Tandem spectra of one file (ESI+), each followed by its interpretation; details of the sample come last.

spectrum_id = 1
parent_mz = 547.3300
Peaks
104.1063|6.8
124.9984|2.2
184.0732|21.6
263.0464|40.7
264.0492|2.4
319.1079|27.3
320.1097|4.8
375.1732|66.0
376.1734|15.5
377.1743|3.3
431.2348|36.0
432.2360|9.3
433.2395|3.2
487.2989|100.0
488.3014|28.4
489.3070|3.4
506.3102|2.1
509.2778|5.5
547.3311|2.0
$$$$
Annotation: Tentative composition C28H51O8S+. This spectrum alone may not be enough to confirm it. Much of the strong signal is not assigned to this ion. Elutes at 9.6 min.

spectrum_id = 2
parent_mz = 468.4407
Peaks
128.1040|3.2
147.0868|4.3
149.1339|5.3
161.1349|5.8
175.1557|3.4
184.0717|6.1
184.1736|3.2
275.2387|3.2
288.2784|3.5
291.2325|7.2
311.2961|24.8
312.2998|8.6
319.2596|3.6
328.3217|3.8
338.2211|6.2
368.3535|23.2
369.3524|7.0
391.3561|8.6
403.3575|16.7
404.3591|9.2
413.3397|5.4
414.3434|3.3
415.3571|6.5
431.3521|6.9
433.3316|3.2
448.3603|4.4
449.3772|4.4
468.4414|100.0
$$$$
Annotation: Tentative composition C29H58NO3+. Elutes at 9.6 min.

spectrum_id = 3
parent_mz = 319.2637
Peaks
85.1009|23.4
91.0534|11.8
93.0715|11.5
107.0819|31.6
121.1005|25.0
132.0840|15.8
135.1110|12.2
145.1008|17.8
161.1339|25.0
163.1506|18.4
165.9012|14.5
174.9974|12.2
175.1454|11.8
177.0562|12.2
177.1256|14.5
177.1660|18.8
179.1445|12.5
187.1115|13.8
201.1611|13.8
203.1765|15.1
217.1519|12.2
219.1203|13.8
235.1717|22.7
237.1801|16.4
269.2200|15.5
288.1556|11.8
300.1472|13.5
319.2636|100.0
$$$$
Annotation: Ion formula C21H35O2+; adduct and structure open. This scan alone may not settle the call. Much of the strong signal is not assigned to this ion. Elutes at 9.7 min.

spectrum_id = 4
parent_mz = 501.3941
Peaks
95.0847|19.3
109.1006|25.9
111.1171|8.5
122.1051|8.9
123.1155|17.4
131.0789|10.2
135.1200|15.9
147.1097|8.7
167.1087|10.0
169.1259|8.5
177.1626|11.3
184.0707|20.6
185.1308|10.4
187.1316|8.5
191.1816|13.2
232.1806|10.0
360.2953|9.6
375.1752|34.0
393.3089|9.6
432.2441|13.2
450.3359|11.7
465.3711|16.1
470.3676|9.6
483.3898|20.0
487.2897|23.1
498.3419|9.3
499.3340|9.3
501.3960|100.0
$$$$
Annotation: Mass differences fit 2 H2O to 465.3711. By mass alone: 109.1006 C8H13+, 95.0847 C7H11+. No formula scored well. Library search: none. Elutes at 9.7 min.

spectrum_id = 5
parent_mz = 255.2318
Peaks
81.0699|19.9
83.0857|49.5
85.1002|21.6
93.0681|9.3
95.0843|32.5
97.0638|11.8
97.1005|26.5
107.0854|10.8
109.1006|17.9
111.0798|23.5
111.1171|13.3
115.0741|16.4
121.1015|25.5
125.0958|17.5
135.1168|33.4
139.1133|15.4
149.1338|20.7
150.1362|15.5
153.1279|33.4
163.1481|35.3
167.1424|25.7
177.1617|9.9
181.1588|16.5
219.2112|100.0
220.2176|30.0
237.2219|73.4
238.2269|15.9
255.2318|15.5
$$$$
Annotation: Ion formula C16H31O2+; adduct and structure open. Confidence 1.00. Elutes at 9.8 min.
Assigned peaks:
  81.0699 = C6H9+
  83.0857 = C6H11+
  85.1002 = C6H13+
  95.0843 = C7H11+
  97.0638 = C6H9O+
  97.1005 = C7H13+
  107.0854 = C8H11+
  109.1006 = C8H13+
  111.0798 = C7H11O+
  111.1171 = C8H15+
  115.0741 = C6H11O2+
  121.1015 = C9H13+
  125.0958 = C8H13O+
  135.1168 = C10H15+
  153.1279 = C10H17O+
  167.1424 = C11H19O+ loss of C5H12O
  181.1588 = C12H21O+ loss of C4H10O
  255.2318 = precursor

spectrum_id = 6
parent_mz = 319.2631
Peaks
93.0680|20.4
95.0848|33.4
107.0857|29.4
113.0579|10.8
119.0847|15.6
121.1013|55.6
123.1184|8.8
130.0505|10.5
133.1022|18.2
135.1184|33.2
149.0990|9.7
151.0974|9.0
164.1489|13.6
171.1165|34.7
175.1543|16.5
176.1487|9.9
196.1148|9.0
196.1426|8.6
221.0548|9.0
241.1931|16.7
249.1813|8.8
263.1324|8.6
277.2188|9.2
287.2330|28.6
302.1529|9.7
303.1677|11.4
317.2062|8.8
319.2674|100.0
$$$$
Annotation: By mass alone: 121.1013 C9H13+, 119.0847 C9H11+, 107.0857 C8H11+, 95.0848 C7H11+. Formula candidates: C21H35O2+ 0.44. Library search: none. Elutes at 9.7 min.

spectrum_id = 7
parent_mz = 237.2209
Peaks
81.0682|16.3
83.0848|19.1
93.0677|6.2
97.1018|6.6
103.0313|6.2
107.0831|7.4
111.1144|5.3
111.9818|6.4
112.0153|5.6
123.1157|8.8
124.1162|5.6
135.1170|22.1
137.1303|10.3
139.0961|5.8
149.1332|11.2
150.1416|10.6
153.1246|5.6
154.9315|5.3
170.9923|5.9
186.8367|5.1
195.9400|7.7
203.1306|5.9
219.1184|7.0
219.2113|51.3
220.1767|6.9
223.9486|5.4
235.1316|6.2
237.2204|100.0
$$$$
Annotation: Ion formula C16H29O+; adduct and structure open. Elutes at 9.8 min.

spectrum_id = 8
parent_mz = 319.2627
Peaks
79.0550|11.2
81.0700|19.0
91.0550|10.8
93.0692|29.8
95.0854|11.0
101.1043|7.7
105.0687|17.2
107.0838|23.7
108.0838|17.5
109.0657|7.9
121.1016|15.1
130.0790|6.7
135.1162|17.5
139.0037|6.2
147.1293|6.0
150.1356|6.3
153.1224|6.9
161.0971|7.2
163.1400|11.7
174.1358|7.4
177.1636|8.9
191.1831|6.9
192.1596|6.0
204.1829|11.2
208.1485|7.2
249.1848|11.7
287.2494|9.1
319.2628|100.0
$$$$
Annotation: Ion formula C21H35O2+; adduct and structure open. Elutes at 9.7 min.

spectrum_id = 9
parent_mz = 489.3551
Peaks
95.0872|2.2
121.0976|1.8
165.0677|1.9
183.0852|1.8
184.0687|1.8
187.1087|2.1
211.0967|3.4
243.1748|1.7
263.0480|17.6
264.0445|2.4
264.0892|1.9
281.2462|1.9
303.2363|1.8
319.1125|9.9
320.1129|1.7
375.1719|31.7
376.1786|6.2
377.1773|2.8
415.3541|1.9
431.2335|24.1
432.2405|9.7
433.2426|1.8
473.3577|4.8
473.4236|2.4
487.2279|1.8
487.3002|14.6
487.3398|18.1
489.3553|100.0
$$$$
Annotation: Tentative composition C30H49O5+. This scan alone may not settle the call. Elutes at 9.8 min.

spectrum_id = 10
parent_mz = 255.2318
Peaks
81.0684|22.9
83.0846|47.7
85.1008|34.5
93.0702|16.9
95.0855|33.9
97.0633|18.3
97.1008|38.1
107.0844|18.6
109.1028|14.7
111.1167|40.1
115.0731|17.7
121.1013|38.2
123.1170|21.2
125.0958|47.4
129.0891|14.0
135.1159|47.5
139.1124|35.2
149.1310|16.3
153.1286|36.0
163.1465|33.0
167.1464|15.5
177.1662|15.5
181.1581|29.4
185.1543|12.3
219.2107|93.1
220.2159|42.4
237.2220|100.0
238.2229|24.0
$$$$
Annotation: Ion formula C16H31O2+; adduct and structure open. Confidence 1.00. Elutes at 9.8 min.
Assigned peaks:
  83.0846 = C6H11+
  85.1008 = C6H13+
  93.0702 = C7H9+
  95.0855 = C7H11+
  97.1008 = C7H13+
  107.0844 = C8H11+
  111.1167 = C8H15+
  121.1013 = C9H13+
  123.1170 = C9H15+
  125.0958 = C8H13O+
  135.1159 = C10H15+
  181.1581 = C12H21O+ loss of C4H10O
  219.2107 = C16H27+ loss of 2 H2O

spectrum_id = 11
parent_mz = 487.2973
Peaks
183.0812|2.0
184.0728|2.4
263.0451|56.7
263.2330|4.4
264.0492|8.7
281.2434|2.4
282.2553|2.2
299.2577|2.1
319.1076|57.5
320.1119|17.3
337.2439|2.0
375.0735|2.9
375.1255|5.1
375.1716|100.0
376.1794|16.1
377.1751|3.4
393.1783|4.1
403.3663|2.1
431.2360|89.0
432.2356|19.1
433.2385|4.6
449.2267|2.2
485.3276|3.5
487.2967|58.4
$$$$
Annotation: Ion C29H44O4P+, likely [M+H]+ of C29H43O4P; structure open. This scan alone may not settle the call. Confidence 0.74. Elutes at 9.6 min.
Candidates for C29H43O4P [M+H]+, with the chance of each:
  CC(C)(C)c1cc2c(c(C(C)(C)C)c1)OP(=O)(O)Oc1c(cc(C(C)(C)C)cc1C(C)(C)C)C2 0.32
  other 0.68
Assigned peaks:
  263.0451 = C13H12O4P+
  319.1076 = C17H20O4P+
  375.1716 = C21H28O4P+
  376.1794 = C21H29O4P+•
  487.2967 = precursor

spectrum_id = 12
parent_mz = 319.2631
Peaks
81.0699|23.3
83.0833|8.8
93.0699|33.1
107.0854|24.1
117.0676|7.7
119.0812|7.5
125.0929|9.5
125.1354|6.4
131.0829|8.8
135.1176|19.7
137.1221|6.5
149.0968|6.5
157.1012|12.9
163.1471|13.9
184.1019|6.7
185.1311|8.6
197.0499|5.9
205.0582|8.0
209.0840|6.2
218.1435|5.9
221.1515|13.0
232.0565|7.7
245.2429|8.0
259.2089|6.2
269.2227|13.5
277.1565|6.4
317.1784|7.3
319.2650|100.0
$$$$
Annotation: By mass alone: 163.1471 C12H19+, 119.0812 C4H11N2O2+, 107.0854 C8H11+, 93.0699 C7H9+, 81.0699 C6H9+. Formula candidates: C21H35O2+ 0.42. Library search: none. Elutes at 9.7 min.

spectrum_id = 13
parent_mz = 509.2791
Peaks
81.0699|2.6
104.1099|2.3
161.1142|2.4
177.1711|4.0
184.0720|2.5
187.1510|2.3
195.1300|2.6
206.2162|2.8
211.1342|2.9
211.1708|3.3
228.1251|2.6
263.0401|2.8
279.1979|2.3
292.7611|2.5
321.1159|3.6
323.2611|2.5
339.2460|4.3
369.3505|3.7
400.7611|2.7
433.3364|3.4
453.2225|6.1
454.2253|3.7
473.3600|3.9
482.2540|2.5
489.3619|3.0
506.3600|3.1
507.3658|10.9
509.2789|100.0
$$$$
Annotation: Tentative composition C29H43NaO4P+. This ion alone may not settle the call. Elutes at 9.6 min.

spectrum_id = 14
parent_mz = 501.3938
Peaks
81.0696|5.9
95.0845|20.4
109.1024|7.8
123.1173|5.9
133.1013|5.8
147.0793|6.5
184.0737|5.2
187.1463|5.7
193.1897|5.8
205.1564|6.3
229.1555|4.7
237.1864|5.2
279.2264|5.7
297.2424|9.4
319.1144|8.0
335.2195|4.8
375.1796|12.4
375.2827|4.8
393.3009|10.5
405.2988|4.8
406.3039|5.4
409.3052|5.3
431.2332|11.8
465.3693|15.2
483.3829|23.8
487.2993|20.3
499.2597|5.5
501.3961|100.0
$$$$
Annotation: Mass differences fit H2O to 483.3829. By mass alone: 133.1013 C10H13+, 81.0696 C6H9+. No formula scored well. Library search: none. Elutes at 9.7 min.

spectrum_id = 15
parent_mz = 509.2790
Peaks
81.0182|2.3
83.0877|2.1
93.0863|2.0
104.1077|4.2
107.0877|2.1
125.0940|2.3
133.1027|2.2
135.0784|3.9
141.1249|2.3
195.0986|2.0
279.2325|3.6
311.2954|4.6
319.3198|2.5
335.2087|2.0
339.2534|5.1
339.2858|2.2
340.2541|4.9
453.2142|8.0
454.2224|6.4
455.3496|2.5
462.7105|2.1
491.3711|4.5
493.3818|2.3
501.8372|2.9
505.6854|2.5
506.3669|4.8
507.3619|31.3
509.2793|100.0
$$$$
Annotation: Tentative composition C29H43NaO4P+. This ion alone may not settle the call. Elutes at 9.6 min.

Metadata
Organism or sample type: Homo sapiens
Acquired on: maXis 4G
Preparation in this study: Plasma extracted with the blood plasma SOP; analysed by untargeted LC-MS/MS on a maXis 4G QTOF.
Material: blood plasma
Clinical group: healthy
Title: Nobel twin study blood plasma
Keywords: blood, serum, twins, NAFLD, Cirrhosis
MassIVE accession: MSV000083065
